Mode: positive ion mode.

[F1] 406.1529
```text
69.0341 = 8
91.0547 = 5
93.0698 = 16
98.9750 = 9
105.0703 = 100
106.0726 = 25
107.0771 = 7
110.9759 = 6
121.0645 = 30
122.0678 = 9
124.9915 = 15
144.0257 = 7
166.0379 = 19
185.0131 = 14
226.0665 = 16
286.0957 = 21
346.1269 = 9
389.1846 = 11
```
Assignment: By mass alone: 105.0703 C8H9+, 93.0698 C7H9+, 91.0547 C7H7+, 69.0341 C4H5O+. No confident formula. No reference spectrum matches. Retention time: 5.4 min.

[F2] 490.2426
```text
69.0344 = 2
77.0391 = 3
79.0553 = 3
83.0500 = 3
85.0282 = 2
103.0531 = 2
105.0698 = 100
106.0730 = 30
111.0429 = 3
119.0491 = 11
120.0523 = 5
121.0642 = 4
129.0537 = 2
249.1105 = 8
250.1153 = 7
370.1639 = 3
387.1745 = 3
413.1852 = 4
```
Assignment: Ion C26H36NO8+, likely [M+NH4]+ of C26H32O8; structure open. This scan alone may not settle the call. Retention time: 5.4 min.
Peaks: m/z 121.0642 C8H9O+ | m/z 119.0491 C8H7O+ | m/z 105.0698 C8H9+
Chance of each structure for C26H32O8 [M+NH4]+: 0.13 COc1cc(C(OC)C(COC(=O)CC(C)C)Oc2ccc(C=CC=O)cc2OC)ccc1O (in silico) | 0.87 none of these

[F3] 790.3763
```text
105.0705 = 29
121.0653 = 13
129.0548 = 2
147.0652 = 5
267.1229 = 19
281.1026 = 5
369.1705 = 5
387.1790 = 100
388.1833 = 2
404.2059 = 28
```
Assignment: Ion C44H56NO12+, likely [2M+NH4]+ of C22H26O6; structure open. Another ion of the same compound would help confirm this. Retention time: 5.5 min.
Peaks: m/z 404.2059 C22H30NO6+ | m/z 387.1790 C22H27O6+ | m/z 369.1705 C22H25O5+ | m/z 281.1026 C14H17O6+ | m/z 267.1229 C14H19O5+ | m/z 147.0652 C6H11O4+ | m/z 121.0653 C8H9O+ | m/z 105.0705 C8H9+

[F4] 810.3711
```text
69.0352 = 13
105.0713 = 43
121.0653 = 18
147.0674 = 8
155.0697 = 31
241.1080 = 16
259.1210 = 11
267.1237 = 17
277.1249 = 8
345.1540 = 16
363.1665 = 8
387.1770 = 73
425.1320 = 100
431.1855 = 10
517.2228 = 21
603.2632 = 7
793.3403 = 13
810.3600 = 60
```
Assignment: [M+NH4]+ of C36H56O19, probably CC(O)CC(=O)OC(C)CC(=O)OC(C)CC(=O)OC(C)CC(=O)OC(C)CC(=O)OC(C)CC(=O)OC(C)CC(=O)OC(C)CC(=O)OC(C)CC(=O)O. Retention time: 5.5 min.
Peaks: m/z 603.2632 C28H43O14+ | m/z 431.1855 C27H27O5+ | m/z 387.1770 C29H23O+ | m/z 363.1665 C16H27O9+ | m/z 345.1540 C16H25O8+ | m/z 267.1237 C14H19O5+ | m/z 259.1210 C15H17NO3+• | m/z 241.1080 C12H17O5+ | m/z 155.0697 C8H11O3+ | m/z 121.0653 C8H9O+
Chance of each structure for C36H56O19 [M+NH4]+: 0.74 CC(O)CC(=O)OC(C)CC(=O)OC(C)CC(=O)OC(C)CC(=O)OC(C)CC(=O)OC(C)CC(=O)OC(C)CC(=O)OC(C)CC(=O)OC(C)CC(=O)O | 0.26 none of these

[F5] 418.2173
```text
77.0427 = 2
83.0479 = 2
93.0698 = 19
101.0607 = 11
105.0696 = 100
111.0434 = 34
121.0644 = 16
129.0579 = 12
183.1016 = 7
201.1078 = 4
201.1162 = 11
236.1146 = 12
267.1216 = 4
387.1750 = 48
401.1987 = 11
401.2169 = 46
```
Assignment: Mass differences fit CH5N to 387.1750. By mass alone: 105.0696 C8H9+, 101.0607 C5H9O2+, 93.0698 C7H9+. Ranked ion formulas (unconfirmed): C18H32N3O8+, score 0.11. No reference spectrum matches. Retention time: 5.5 min.

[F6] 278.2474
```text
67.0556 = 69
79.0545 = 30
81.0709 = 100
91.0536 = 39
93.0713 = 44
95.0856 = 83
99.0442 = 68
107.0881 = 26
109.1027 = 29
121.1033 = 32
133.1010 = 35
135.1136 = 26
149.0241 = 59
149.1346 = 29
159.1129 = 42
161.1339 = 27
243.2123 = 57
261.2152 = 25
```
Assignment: Tentative composition C18H32NO+. This scan alone may not settle the call. Retention time: 5.5 min.

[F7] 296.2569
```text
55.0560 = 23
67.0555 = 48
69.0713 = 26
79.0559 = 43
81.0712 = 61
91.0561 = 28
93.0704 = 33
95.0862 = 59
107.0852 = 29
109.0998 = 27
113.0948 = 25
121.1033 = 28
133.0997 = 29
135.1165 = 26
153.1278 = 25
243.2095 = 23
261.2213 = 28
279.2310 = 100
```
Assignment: The ion is C18H34NO2+. This scan alone may not settle the call. Retention time: 5.5 min.

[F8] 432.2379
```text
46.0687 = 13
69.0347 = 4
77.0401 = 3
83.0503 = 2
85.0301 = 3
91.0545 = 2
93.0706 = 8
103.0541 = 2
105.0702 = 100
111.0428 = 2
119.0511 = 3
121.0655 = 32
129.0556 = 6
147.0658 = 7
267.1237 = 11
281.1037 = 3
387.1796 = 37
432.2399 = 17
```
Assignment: Tentative composition C24H34NO6+. Retention time: 5.5 min.
Peaks: m/z 432.2399 C24H34NO6+ (precursor) | m/z 387.1796 C22H27O6+ | m/z 267.1237 C14H19O5+ | m/z 147.0658 C6H11O4+ | m/z 129.0556 C6H9O3+ | m/z 121.0655 C8H9O+ | m/z 105.0702 C8H9+ | m/z 93.0706 C7H9+ | m/z 69.0347 C4H5O+

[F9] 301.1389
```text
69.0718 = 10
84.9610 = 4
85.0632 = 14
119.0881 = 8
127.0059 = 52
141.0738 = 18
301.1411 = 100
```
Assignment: Tentative composition C16H22NaO4+. This scan alone may not settle the call. Retention time: 5.5 min.

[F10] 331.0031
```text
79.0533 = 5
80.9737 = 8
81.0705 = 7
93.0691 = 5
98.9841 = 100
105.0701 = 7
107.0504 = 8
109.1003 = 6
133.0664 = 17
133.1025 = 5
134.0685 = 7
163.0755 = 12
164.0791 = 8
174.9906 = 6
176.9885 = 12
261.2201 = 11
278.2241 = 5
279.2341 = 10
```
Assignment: By mass alone: 107.0504 C7H7O+, 105.0701 C8H9+, 81.0705 C6H9+. No confident formula. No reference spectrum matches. Retention time: 5.5 min.

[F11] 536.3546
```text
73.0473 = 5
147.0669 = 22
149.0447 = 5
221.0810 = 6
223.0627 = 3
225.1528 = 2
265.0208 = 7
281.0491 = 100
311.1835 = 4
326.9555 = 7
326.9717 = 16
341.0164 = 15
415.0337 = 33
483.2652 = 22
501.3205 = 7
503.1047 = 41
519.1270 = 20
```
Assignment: Reads as siloxane background ion. Retention time: 5.5 min.

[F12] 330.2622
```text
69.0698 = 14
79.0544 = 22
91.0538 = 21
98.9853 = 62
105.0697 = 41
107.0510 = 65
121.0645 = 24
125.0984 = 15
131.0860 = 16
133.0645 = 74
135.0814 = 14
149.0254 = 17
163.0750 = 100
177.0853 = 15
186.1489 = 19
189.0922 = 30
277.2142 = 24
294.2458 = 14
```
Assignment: Tentative composition C18H36NO4+. Retention time: 5.5 min.
Peaks: m/z 186.1489 C10H20NO2+ | m/z 163.0750 C10H11O2+ | m/z 135.0814 C9H11O+ | m/z 133.0645 C9H9O+ | m/z 131.0860 C10H11+ | m/z 121.0645 C8H9O+ | m/z 105.0697 C8H9+ | m/z 91.0538 C7H7+ | m/z 79.0544 C6H7+ | m/z 69.0698 C5H9+

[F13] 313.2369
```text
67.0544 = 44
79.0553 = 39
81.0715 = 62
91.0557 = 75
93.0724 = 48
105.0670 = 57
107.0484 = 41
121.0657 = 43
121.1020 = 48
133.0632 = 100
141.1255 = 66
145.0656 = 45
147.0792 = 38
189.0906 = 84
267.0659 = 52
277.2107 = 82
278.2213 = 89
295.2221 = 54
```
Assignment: The ion is C18H33O4+. Retention time: 5.6 min.

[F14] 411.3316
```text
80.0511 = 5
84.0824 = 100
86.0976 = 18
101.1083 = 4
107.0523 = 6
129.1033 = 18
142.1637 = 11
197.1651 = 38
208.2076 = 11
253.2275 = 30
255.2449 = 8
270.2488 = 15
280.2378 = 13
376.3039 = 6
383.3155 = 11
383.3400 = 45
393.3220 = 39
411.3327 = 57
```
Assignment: Mass differences fit H2O to 393.3220. By mass alone: 129.1033 C6H13N2O+, 86.0976 C5H12N+. No confident formula. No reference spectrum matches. Retention time: 5.6 min.

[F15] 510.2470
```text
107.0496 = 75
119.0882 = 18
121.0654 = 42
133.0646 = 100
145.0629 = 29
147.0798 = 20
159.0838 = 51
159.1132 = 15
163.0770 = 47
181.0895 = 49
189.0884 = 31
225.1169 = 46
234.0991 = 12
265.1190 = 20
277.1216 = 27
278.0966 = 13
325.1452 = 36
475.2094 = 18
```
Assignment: Mass differences fit H2O + NH3 to 475.2094. By mass alone: 121.0654 C8H9O+. No confident formula. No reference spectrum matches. Retention time: 5.6 min.

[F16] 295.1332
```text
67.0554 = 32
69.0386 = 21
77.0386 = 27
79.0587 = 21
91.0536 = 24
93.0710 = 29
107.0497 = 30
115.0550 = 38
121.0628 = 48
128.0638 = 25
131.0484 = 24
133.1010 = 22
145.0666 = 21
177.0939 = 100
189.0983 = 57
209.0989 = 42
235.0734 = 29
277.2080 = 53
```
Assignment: The ion is C19H19O3+. This scan alone may not settle the call. Some main peaks are unassigned, so the spectrum may be mixed. Retention time: 5.6 min.

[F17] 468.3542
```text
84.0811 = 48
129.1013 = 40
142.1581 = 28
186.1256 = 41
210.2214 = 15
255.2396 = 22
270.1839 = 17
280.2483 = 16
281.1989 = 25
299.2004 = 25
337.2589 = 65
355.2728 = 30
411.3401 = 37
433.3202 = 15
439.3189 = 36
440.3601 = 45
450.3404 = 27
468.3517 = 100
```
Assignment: Mass differences fit CO to 440.3601, H2O + NH3 to 433.3202. By mass alone: 84.0811 C5H10N+. No confident formula. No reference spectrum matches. Retention time: 5.6 min.

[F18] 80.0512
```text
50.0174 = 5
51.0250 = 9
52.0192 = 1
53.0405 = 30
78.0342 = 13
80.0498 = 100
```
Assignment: The ion is C5H6N+. Retention time: 5.6 min.

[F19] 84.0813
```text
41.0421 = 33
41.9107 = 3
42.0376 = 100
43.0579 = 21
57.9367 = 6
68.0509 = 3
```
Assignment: Tentative composition C5H10N+. Another ion of the same compound would help confirm this. Some main peaks are unassigned, so the spectrum may be mixed. Retention time: 5.6 min.

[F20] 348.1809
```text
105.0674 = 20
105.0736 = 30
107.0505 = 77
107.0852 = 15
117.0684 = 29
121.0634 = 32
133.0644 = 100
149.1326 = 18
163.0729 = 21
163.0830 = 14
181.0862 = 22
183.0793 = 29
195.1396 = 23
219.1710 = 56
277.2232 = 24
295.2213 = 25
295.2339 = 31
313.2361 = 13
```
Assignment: The ion is C19H26NO5+. This scan alone may not settle the call. Retention time: 5.6 min.

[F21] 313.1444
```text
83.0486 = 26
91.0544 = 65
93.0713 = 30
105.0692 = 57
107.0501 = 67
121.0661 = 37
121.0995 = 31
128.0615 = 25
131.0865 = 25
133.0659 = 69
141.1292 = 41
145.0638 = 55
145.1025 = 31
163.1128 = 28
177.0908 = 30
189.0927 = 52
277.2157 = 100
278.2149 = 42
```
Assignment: Tentative composition C19H21O4+. This scan alone may not settle the call. Retention time: 5.6 min.

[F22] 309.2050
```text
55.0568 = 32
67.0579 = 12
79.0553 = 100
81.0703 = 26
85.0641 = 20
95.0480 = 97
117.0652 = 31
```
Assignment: By mass alone: 117.0652 C4H9N2O2+, 81.0703 C6H9+, 79.0553 C6H7+. No confident formula. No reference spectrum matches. Retention time: 5.6 min.

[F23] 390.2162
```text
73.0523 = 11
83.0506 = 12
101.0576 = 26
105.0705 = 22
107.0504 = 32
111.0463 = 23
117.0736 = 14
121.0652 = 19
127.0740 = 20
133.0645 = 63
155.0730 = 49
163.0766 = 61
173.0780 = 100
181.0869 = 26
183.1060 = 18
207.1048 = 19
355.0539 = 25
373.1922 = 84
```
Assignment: Mass differences fit NH3 to 373.1922. By mass alone: 107.0504 C7H7O+, 105.0705 C8H9+. No confident formula. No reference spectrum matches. Retention time: 5.6 min.

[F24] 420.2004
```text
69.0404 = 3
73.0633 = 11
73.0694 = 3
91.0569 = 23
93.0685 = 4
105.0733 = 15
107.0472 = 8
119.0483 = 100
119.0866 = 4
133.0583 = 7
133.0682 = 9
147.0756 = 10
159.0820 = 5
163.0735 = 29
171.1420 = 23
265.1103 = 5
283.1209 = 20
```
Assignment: The ion is C22H30NO7+. This scan alone may not settle the call. Retention time: 5.7 min.
Peaks: m/z 283.1209 C17H17NO3+• | m/z 119.0866 C9H11+ | m/z 119.0483 C8H7O+

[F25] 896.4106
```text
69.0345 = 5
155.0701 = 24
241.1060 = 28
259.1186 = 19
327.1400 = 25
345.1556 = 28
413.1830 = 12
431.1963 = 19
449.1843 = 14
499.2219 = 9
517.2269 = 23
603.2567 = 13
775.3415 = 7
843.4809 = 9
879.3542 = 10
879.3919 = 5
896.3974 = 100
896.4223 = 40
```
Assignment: Tentative composition C40H66NO21+. This scan alone may not settle the call. Retention time: 5.7 min.
Peaks: m/z 896.4223 C40H66NO21+ (precursor) | m/z 879.3919 C40H63O21+ | m/z 775.3415 C36H55O18+ | m/z 603.2567 C27H41NO14+• | m/z 517.2269 C24H37O12+ | m/z 431.1963 C23H29NO7+• | m/z 413.1830 C20H29O9+ | m/z 345.1556 C16H25O8+ | m/z 327.1400 C23H19O2+ | m/z 259.1186 C12H19O6+ | m/z 241.1060 C12H17O5+ | m/z 155.0701 C8H11O3+ | m/z 69.0345 C4H5O+

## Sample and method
Source given for the study: unidentified soil organisms
Instrument: TripleTOF 5600
This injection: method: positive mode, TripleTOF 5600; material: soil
Project: Nitrogen deposition soil samples
